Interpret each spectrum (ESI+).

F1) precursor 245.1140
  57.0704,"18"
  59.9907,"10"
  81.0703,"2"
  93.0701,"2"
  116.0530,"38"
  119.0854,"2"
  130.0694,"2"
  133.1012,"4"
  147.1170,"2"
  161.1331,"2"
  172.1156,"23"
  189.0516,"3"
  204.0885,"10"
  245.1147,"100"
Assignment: Tentative composition C11H21N2S2+. Elutes at 431 s.
Annotated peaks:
- 57.0704 C4H9+
- 59.9907 CH2NS+
- 81.0703 C6H9+
- 93.0701 C7H9+
- 116.0530 C5H10NS+
- 119.0854 C9H11+
- 130.0694 C6H12NS+
- 133.1012 C10H13+
- 147.1170 C11H15+ (H6N2S2 lost)
- 172.1156 C9H18NS+ (C2H3NS lost)
- 189.0516 C7H13N2S2+ (C4H8 lost)
- 204.0885 C9H18NS2+ (C2H3N lost)
- 245.1147 C11H21N2S2+ (precursor)
Ranked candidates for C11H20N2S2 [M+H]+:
- CCCCN(CCCC)C(=S)SCC#N (in silico), p=20%
- other, p=80%

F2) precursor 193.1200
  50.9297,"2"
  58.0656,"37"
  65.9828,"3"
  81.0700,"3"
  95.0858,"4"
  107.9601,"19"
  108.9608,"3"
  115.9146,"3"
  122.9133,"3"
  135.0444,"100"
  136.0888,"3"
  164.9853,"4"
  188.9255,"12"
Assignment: Ion C12H17O2+, likely [M+H]+ of C12H16O2; structure open. Elutes at 432 s.
Annotated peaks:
- 135.0444 C8H7O2+ (C4H10 lost)
Ranked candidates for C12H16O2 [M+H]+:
- Benzyl isovalerate, CC(C)CC(=O)OCc1ccccc1, p=23%
- cyclododeca-3,11-diene-1,2-dione, O=C1C=CCCCCCCC=CC1=O, p=8%
- [(3R)-4-ethenylideneoct-1-yn-3-yl] acetate, C#CC(OC(C)=O)C(=C=C)CCCC, p=3%
- other, p=66%

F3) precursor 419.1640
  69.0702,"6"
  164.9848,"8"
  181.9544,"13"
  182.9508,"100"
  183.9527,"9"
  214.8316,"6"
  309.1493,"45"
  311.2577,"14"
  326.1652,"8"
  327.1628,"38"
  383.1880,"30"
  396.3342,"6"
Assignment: Losses from the precursor: HCl to 383.1880. Fragments with one fitting formula: 69.0702 C5H9+. Tentative formulas, best first: C23H29Cl2N2O+ (score 0.10, explains 65%). Elutes at 433 s.

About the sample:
Organism or sample type: Mus musculus
Mass spectrometer: Q Exactive
Study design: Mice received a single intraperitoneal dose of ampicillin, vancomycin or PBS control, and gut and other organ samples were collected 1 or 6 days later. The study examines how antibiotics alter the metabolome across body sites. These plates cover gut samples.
Material: ileum
Method: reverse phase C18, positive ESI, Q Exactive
Extract: methanol-water (1:1)
Dataset: ABX 3D Mouse Plates 1-16
Tags: 3DMouse
